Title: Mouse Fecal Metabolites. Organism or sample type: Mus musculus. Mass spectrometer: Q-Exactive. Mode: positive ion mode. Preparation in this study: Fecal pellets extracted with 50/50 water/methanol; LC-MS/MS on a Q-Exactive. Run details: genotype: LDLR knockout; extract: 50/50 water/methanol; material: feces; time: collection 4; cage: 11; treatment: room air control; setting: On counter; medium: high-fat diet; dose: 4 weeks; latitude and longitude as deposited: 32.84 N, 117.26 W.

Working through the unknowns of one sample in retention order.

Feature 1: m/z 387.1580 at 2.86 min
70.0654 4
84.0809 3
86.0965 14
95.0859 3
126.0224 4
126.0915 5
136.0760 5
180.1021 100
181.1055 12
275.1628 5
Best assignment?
By mass alone: 86.0965 C5H12N+. Ranked ion formulas (unconfirmed): C17H27N2O6S+ (92% of fragment height).

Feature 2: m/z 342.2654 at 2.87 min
81.0700 41 C6H9+
86.0966 54 C5H12N+
95.0856 30 C7H11+
135.0824 35
177.1277 100 C12H17O+
193.1589 90 C13H21O+
219.1380 83
253.1947 59 C19H25+ loss of H11NO4
271.2052 67 C19H27O+ loss of H9NO3
342.2697 49
What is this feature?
Ion formula probably C19H36NO4+. The call may need more than this one scan. Estimated probability 0.56.

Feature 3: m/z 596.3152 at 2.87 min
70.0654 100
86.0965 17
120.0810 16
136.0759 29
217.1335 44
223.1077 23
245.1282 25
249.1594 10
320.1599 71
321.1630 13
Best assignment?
By mass alone: 120.0810 C8H10N+, 86.0965 C5H12N+, 70.0654 C4H8N+. Often a marker: 120.0810 (phenylalanine immonium), 86.0965 (leucine or isoleucine immonium), 70.0654 (proline immonium); isomers are possible.

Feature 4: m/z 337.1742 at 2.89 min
58.0655 7 C3H8N+
91.0542 24 C7H7+
124.0759 16 C7H10NO+
126.0221 7
136.0758 9 C8H10NO+
164.0706 100 C9H10NO2+
165.0741 10
182.0814 99 C9H12NO3+
183.0849 11
244.2270 9
Best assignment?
C17H25N2O5+; most likely C17H24N2O5 as [M+H]+. No structure assigned. This scan alone may not settle the call. Estimated probability 0.75.

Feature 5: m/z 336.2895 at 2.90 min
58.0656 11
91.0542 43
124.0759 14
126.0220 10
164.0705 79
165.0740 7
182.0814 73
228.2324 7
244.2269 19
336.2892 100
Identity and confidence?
The ion is C21H38NO2+.

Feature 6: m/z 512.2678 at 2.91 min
70.0654 16 C4H8N+
72.0817 15 C4H10N+
86.0965 21 C5H12N+
126.0221 46 C2H8NO3S+
209.1326 100 C16H17+
210.1362 19
333.2208 28 C24H29O+
335.2369 13 C24H31O+
351.2316 22 C24H31O2+
476.2463 18 C26H38NO5S+ loss of 2 H2O
What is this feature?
Ion formula probably C26H42NO7S+. Estimated probability 0.78.

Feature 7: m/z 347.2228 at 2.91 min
107.0856 28 C8H11+
145.1013 36 C11H13+
147.1170 28 C11H15+
159.1168 53 C12H15+
265.1990 27
283.1734 40
311.1992 74 C21H27O2+ loss of 2 H2O
313.1786 30 C20H25O3+ loss of CH6O
329.2165 100
330.2196 27
What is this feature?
C21H31O4+; most likely C21H30O4 as [M+H]+. No structure assigned. Estimated probability 0.82.

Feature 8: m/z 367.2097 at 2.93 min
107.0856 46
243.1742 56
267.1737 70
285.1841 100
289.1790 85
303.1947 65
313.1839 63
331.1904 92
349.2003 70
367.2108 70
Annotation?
Mass differences fit H2O to 349.2003, 2 H2O to 331.1904, CH2O2 + H2O to 303.1947. By mass alone: 107.0856 C8H11+.

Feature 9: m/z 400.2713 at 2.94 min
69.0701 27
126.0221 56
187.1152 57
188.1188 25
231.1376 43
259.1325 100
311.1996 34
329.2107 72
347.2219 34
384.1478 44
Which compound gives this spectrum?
Ion formula probably C21H38NO6+. This scan alone may not settle the call. Some main peaks are unassigned, so the spectrum may be mixed.

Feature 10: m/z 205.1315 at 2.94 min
56.9653 8
116.0540 5
137.0609 4
145.1026 3
147.0826 5
147.1180 4
161.0979 3
178.1205 70 C9H17NNaO+ loss of HCN
179.1240 9
205.1314 100 C10H18N2NaO+ precursor
Best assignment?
Ion formula probably C10H18N2NaO+. Estimated probability 0.85.

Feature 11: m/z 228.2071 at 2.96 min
72.0811 100 C4H10N+
81.0700 12 C6H9+
105.0713 10
119.0860 11 C9H11+
123.1187 9
147.1171 50
156.1384 56 C9H18NO+ loss of C3H8N2
165.1278 22
175.1124 15
183.1496 60 C10H19N2O+ loss of C2H7N
What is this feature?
Ion formula probably C12H26N3O+. The call may need more than this one scan. Estimated probability 0.80.

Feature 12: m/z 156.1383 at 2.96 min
55.0547 3
57.0704 19 C4H9+ loss of C5H9NO
67.0546 4 C5H7+ loss of C4H11NO
72.0811 100 C4H10N+ loss of C5H8O
73.0844 5
97.0077 8
106.9921 8
112.1122 4
125.0028 24
Identity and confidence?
C9H18NO+; most likely C9H17NO as [M+H]+. No structure assigned. Estimated probability 0.80.

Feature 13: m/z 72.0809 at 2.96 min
55.0547 45 C4H7+ loss of NH3
56.0504 2 C3H6N+ loss of CH4
56.0585 2
57.0578 13
59.5220 3
60.9584 2
68.5274 2
72.0811 100 C4H10N+ precursor
Best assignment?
The ion is C4H10N+. Estimated probability 1.00.

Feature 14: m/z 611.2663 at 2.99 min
126.0221 69 C2H8NO3S+
208.0639 38 C7H14NO4S+
227.1429 21 C16H19O+
317.2258 24
335.2363 100
336.2396 28
460.2518 58
478.2625 96
479.2657 33
514.2838 35 C26H44NO7S+ loss of H3NO3S
Best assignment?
C26H47N2O10S2+; most likely C26H43NO10S2 as [M+NH4]+. No structure assigned. Estimated probability 0.84.

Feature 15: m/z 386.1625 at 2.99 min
109.1013 3
126.0221 10 C2H8NO3S+
147.0806 4 C10H11O+
165.0911 100 C10H13O2+
166.0945 11
234.0793 12 C9H16NO4S+
261.1483 9 C16H21O3+
275.1639 7 C17H23O3+
315.1953 3
What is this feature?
Tentatively alpha-CEHC taurine, Cc1c(C)c2c(c(C)c1O)CCC(C)(CCC(=O)NCCS(=O)(=O)O)O2 (C18H27NO6S, [M+H]+). Likely class: Benzopyrans. Estimated probability 0.67.
Ranked candidates for C18H27NO6S [M+H]+: alpha-CEHC taurine, Cc1c(C)c2c(c(C)c1O)CCC(C)(CCC(=O)NCCS(=O)(=O)O)O2: 67% | other: 33%

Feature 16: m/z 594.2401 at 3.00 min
126.0221 97 C2H8NO3S+
208.0639 50 C7H14NO4S+
227.1430 23 C16H19O+
317.2257 24 C24H29+
335.2363 100 C24H31O+
336.2396 27
353.2471 17 C24H33O2+
460.2518 44
478.2624 66
479.2657 21
What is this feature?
C26H44NO10S2+; most likely C26H43NO10S2 as [M+H]+. No structure assigned. Estimated probability 0.85.
Ranked candidates for C26H43NO10S2 [M+H]+: CC(CCC(=O)NCCS(=O)(=O)O)C1CCC2C3C(=O)CC4CC(OS(=O)(=O)O)CCC4(C)C3CC(O)C12C (in silico): 4% | CC(CCC(=O)NCCS(=O)(=O)O)C1CCC2C3C(OS(=O)(=O)O)CC4CC(=O)CCC4(C)C3CC(O)C12C (in silico): 3% | CC(CCC(=O)NCCS(=O)(=O)O)C1CCC2C3C(O)CC4CC(=O)CCC4(C)C3CC(OS(=O)(=O)O)C12C (in silico): 3% | other: 90%

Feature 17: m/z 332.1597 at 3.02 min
107.0856 7 C8H11+
215.1793 7
251.1794 6
255.1126 36 C15H15N2O2+ loss of C2H7NO2
269.1897 7
297.1847 9
301.1176 16 C16H17N2O4+ loss of CH5N
314.1493 9 C17H20N3O3+ loss of H2O
315.1952 10
332.1600 100 C17H22N3O4+ precursor
Best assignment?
C17H22N3O4+; most likely C17H21N3O4 as [M+H]+. No structure assigned. This scan alone may not settle the call. Estimated probability 0.77.
Ranked candidates for C17H18N2O4 [M+NH4]+: DMCM, CCc1c(C(=O)OC)ncc2[nH]c3cc(OC)c(OC)cc3c12: 15% | other: 85%

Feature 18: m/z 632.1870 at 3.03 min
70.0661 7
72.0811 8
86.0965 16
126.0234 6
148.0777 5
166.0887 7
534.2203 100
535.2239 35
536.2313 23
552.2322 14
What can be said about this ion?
Mass differences fit SO3 to 552.2322. By mass alone: 86.0965 C5H12N+, 72.0811 C4H10N+, 70.0661 C4H8N+. Often a marker: 86.0965 (leucine or isoleucine immonium); isomers are possible.

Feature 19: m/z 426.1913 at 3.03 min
72.0810 13 C4H10N+
86.0965 64 C5H12N+
109.1012 13 C8H13+
120.0809 27 C8H10N+
121.1014 14 C9H13+
126.0222 25 C2H8NO3S+
165.0912 100 C10H13O2+
203.1069 41 C13H15O2+
283.1696 13 C19H23O2+
301.1807 33 C19H25O3+
Annotation?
Ion formula probably C21H32NO6S+. Estimated probability 0.72.

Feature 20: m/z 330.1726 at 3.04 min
93.0699 24 C7H9+
95.0855 41 C7H11+
107.0856 100 C8H11+
109.1013 32 C8H13+
121.1013 46 C9H13+
126.0221 33 C2H8NO3S+
149.1326 93 C11H17+
177.1640 27 C13H21+
187.1483 32 C14H19+
205.1589 73 C14H21O+
What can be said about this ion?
Ion formula probably C16H28NO4S+. This scan alone may not settle the call. Estimated probability 0.75.

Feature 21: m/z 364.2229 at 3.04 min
126.0221 17
148.0759 74 C9H10NO+
166.0863 100 C9H12NO2+
167.0920 12
194.0815 45 C10H12NO3+
273.1591 34 C16H21N2O2+ loss of C3H9NO2
283.1696 11
291.1698 11 C16H23N2O3+ loss of C3H7NO
301.1530 42 C17H21N2O3+ loss of C2H9NO
319.1641 42 C17H23N2O4+ loss of C2H7N
Which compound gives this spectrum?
Ion formula probably C19H30N3O4+. This scan alone may not settle the call. Estimated probability 0.75.

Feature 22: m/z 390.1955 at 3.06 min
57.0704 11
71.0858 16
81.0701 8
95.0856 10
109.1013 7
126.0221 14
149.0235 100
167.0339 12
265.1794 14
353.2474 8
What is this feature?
By mass alone: 109.1013 C8H13+, 95.0856 C7H11+, 81.0701 C6H9+, 71.0858 C5H11+, 57.0704 C4H9+. Ranked ion formulas (unconfirmed): C18H32NO6S+ (95% of fragment height).

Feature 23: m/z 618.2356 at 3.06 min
148.0041 100
255.1125 6
395.2557 26
396.2589 7
484.2496 15
502.2600 17
503.2636 6
520.2716 20 C26H43NNaO6S+ loss of H2O4S
521.2732 7
538.2769 7
Which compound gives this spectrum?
[M+Na]+ of C26H45NO10S2; a weak lead is 3-Sulfocholyltaurine, CC(CCC(=O)NCCS(=O)(=O)O)C1CCC2C3C(O)CC4CC(OS(=O)(=O)O)CCC4(C)C3CC(O)C12C or something close to it. Likely class: Steroids and steroid derivatives. This scan alone may not settle the call. Estimated probability 0.51.
Ranked candidates for C26H45NO10S2 [M+Na]+: 3-Sulfocholyltaurine, CC(CCC(=O)NCCS(=O)(=O)O)C1CCC2C3C(O)CC4CC(OS(=O)(=O)O)CCC4(C)C3CC(O)C12C: 11% | CC(CCC(=O)NCCS(=O)(=O)O)C1CCC2C3C(OS(=O)(=O)O)CC4CC(O)CCC4(C)C3CC(O)C12C: 7% | CC(CCC(=O)NCCS(=O)(=O)O)C1CCC2C3C(OS(=O)(=O)O)C(O)C4CC(O)CCC4(C)C3CCC12C: 6% | other: 76%

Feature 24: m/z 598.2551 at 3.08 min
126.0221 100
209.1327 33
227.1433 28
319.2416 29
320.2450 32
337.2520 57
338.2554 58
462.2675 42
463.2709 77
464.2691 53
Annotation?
No annotation.

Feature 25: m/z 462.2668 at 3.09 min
126.0221 100 C2H8NO3S+
159.1169 17 C12H15+
199.1485 19 C15H19+
208.0640 27 C7H14NO4S+
209.1326 30 C16H17+
213.1640 18 C16H21+
227.1432 27 C16H19O+
319.2415 32 C24H31+
337.2520 58 C24H33O+
462.2676 53 C26H40NO4S+ precursor
Identity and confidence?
Ion formula probably C26H40NO4S+. Estimated probability 0.64.

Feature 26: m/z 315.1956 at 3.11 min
147.0806 23 C10H11O+
148.0756 33
166.0862 25
194.0844 21
251.1791 28 C19H23+ loss of CH2O2 + H2O
253.1950 21 C19H25+ loss of CH2O3
269.1896 31 C19H25O+ loss of CH2O2
297.1889 21
299.2048 23
315.1949 100 C20H27O3+ precursor
Which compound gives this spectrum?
The ion is C20H27O3+. Estimated probability 0.99.

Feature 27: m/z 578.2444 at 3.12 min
126.0221 84 C2H8NO3S+
159.1169 17 C12H15+
209.1326 27 C16H17+
213.1641 20 C16H21+
227.1433 21 C16H19O+
319.2416 33 C24H31+
337.2521 65 C24H33O+
338.2552 19
462.2674 100
463.2705 28
What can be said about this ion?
[M+H-H2O]+ of C26H45NO10S2; a weak lead is 3-Sulfocholyltaurine, CC(CCC(=O)NCCS(=O)(=O)O)C1CCC2C3C(O)CC4CC(OS(=O)(=O)O)CCC4(C)C3CC(O)C12C or something close to it. Estimated probability 0.52.
Ranked candidates: 3-Sulfocholyltaurine, CC(CCC(=O)NCCS(=O)(=O)O)C1CCC2C3C(O)CC4CC(OS(=O)(=O)O)CCC4(C)C3CC(O)C12C as [M+H-H2O]+: 20% | CC(CCC(=O)NCCS(=O)(=O)O)C1CCC2C3C(OS(=O)(=O)O)CC4CC(O)CCC4(C)C3CC(O)C12C as [M+H-H2O]+: 7% | CC(CCC(=O)NCCS(=O)(=O)O)C1CCC2C3C(O)C=C4CC(OS(=O)(=O)O)CCC4(C)C3CCC12C as [M+H]+: 6% | other: 67%

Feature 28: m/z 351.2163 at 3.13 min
81.0700 26 C6H9+
133.1014 12 C10H13+
213.1640 19 C16H21+
215.1797 12 C16H23+
227.1067 50
233.1171 14 C14H17O3+
251.1794 13 C19H23+
297.1842 30 C20H25O2+ loss of 3 H2O
315.1951 100 C20H27O3+ loss of 2 H2O
316.1984 28
What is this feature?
C20H31O5+; most likely C20H30O5 as [M+H]+. No structure assigned. Estimated probability 0.86.

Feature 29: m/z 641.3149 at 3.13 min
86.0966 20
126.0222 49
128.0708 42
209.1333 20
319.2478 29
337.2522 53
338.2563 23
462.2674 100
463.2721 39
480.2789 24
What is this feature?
By mass alone: 86.0966 C5H12N+. Often a marker: 86.0966 (leucine or isoleucine immonium); isomers are possible.

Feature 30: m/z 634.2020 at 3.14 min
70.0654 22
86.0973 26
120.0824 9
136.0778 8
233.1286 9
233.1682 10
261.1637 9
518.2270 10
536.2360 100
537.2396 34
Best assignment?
By mass alone: 86.0973 C5H12N+, 70.0654 C4H8N+. Often a marker: 86.0973 (leucine or isoleucine immonium), 70.0654 (proline immonium); isomers are possible.

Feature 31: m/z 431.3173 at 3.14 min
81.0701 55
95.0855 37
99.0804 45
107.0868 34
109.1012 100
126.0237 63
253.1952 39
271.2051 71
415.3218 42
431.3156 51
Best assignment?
By mass alone: 109.1012 C8H13+, 107.0868 C8H11+, 95.0855 C7H11+, 81.0701 C6H9+.

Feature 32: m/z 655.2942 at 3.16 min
86.0964 22 C5H12N+
126.0221 40 C2H8NO3S+
208.0638 13 C7H14NO4S+
209.1326 15
227.1436 15 C16H19O+
319.2415 25
337.2517 48
462.2675 100
463.2704 28
480.2780 26
Which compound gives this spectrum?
C28H51N2O11S2+; most likely C28H47NO11S2 as [M+NH4]+. No structure assigned. Estimated probability 0.75.

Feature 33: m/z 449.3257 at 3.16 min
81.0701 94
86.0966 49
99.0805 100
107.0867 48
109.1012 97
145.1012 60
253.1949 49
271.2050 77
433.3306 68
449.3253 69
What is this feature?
By mass alone: 145.1012 C11H13+, 109.1012 C8H13+, 107.0867 C8H11+, 86.0966 C5H12N+, 81.0701 C6H9+. Often a marker: 86.0966 (leucine or isoleucine immonium); isomers are possible.

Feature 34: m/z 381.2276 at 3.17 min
147.1168 39 C11H15+
175.1117 100 C12H15O+
176.1151 15
193.1225 84 C12H17O2+
194.1262 13
228.0475 34
345.2057 48 C21H29O4+ loss of 2 H2O
346.2087 17
363.2165 71 C21H31O5+ loss of H2O
364.2197 18
What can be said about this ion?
C21H33O6+; most likely C21H32O6 as [M+H]+. No structure assigned. Estimated probability 0.75.
